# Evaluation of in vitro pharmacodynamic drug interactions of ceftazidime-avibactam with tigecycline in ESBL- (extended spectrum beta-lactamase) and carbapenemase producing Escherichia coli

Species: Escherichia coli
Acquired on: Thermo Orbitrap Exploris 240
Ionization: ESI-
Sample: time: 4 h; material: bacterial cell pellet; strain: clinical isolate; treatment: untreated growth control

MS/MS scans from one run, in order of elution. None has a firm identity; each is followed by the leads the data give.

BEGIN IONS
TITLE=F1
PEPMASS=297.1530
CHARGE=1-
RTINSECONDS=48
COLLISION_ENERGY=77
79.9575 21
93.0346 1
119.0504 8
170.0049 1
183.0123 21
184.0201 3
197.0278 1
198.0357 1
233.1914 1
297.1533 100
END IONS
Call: Tentatively 4-decan-3-ylbenzenesulfonic acid, CCCCCCCC(CC)c1ccc(S(=O)(=O)O)cc1 or a related isomer (C16H26O3S, [M-H]-). Class: Benzene and substituted derivatives. (p = 0.51).
Ranked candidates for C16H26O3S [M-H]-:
  0.26 4-decan-3-ylbenzenesulfonic acid, CCCCCCCC(CC)c1ccc(S(=O)(=O)O)cc1
  0.13 4-decan-5-ylbenzenesulfonic acid, CCCCCC(CCCC)c1ccc(S(=O)(=O)O)cc1
  0.10 C10-LAS, CCCCCCC(CCC)c1ccc(S(=O)(=O)O)cc1
  0.09 4-decan-2-ylbenzenesulfonic acid, CCCCCCCCC(C)c1ccc(S(=O)(=O)O)cc1
  0.42 not listed
Assigned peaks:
  93.0346: C6H5O-
  119.0504: C8H7O-
  183.0123: C8H7O3S-
  184.0201: C8H8O3S-•
  197.0278: C9H9O3S-
  297.1533: precursor

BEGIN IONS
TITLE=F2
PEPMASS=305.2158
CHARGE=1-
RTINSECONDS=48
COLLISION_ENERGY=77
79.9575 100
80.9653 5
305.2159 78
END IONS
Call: [M-H]- of C16H34O3S; probably 1-Hexadecanesulfonic acid, CCCCCCCCCCCCCCCCS(=O)(=O)O or a near isomer. Class: Organic sulfonic acids and derivatives. (p = 0.80).
Ranked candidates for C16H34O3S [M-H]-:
  0.80 1-Hexadecanesulfonic acid, CCCCCCCCCCCCCCCCS(=O)(=O)O
  0.20 not listed
Assigned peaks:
  80.9653: HO3S-
  305.2159: precursor

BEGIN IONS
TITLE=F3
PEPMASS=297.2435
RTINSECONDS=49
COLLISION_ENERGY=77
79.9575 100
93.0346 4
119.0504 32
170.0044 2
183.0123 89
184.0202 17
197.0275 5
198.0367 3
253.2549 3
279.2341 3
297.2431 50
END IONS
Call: C18H33O3-; most likely C18H34O3 as [M-H]-. No structure assigned. The spectrum may be mixed.

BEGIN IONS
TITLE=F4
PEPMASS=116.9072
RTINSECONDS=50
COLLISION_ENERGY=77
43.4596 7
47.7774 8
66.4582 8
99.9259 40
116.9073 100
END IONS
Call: Composition CCl3-; not identified further. This scan alone may not settle the call.

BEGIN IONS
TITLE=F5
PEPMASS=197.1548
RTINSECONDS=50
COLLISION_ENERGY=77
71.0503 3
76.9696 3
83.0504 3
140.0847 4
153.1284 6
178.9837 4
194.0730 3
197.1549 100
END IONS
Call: A weak lead: FA 12:1, C12H22O2, [M-H]-. This scan alone may not settle the call. (p = 0.57).
Assigned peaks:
  71.0503: C4H7O-
  83.0504: C5H7O-
  153.1284: C10H17O-
  197.1549: precursor

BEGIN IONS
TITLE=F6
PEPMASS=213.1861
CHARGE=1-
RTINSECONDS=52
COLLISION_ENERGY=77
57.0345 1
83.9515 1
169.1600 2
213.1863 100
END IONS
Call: C13H25O2-; most likely C13H26O2 as [M-H]-. No structure assigned. (p = 0.73).
Ranked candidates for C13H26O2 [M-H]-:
  0.07 1-[(2R)-oxiran-2-yl]undecan-1-ol, CCCCCCCCCCC(O)C1CO1
  0.93 not listed
Assigned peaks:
  57.0345: C3H5O-
  169.1600: C11H21O-
  213.1863: precursor

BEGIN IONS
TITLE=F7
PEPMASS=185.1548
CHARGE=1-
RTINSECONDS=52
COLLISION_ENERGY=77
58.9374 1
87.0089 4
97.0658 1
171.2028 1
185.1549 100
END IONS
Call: C11H21O2-; most likely C11H22O2 as [M-H]-. No structure assigned.

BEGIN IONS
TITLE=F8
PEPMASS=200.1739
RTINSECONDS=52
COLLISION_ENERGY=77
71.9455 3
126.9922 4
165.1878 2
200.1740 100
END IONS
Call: Composition C12H23O2-; not identified further. What was isolated is the M+1 isotope of that ion.

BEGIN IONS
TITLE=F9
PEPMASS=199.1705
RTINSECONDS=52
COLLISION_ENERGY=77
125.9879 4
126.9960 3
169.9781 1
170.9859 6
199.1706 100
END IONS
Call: Composition C12H23O2-; not identified further.

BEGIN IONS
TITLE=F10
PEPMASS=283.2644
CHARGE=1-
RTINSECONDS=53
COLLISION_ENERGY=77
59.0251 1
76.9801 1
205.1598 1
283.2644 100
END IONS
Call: Composition C18H35O2-; not identified further. This scan alone may not settle the call.

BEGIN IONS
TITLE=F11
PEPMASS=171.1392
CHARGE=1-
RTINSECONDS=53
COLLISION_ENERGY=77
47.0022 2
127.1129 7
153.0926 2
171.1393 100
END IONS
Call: C10H19O2-; most likely C10H20O2 as [M-H]-. No structure assigned. (p = 0.88).
Assigned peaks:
  127.1129: C8H15O-
  171.1393: precursor

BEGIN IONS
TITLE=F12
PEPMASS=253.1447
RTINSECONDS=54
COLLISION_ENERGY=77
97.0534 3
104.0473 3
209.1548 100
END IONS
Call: C14H21O4-; most likely C14H22O4 as [M-H]-. No structure assigned. (p = 0.78).
Ranked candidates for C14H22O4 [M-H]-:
  0.36 C=C1C(=O)OC(CCCCCCCC)C1C(=O)O
  0.64 not listed
Assigned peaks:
  209.1548: C13H21O2-

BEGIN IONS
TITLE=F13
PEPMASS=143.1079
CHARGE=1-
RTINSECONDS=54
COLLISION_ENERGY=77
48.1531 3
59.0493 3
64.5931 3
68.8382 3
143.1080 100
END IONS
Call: Composition C8H15O2-; not identified further. This scan alone may not settle the call.

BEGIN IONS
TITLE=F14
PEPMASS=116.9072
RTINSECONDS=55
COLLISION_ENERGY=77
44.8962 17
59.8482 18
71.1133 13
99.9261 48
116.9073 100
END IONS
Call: Composition CCl3-; not identified further. This scan alone may not settle the call.

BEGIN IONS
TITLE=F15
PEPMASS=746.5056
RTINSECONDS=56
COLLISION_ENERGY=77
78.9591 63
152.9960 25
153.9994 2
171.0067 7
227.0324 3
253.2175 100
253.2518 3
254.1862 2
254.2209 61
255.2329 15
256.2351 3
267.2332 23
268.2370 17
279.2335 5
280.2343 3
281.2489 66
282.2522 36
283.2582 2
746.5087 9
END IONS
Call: Tentative composition C40H74O10P-.

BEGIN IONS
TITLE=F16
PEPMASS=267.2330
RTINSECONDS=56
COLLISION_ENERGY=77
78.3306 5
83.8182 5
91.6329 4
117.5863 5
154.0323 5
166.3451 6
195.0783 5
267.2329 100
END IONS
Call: Composition C17H31O2-; not identified further. This scan alone may not settle the call.
